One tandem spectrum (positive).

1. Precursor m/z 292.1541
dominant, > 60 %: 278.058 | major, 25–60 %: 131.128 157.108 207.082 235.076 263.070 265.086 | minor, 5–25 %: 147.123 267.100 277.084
Tentative composition C16H22NO4+. This scan alone may not settle the call. Some main peaks are unassigned, so the spectrum may be mixed. RT = 196 s

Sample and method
Source given for the study: food metagenome
Acquired on: maXis
This injection: method: C18 reverse phase, positive ESI, maXis Impact HD; extract: ethanol-water; material: food
Project: GFOP - Food - Plate1-26;28
MassIVE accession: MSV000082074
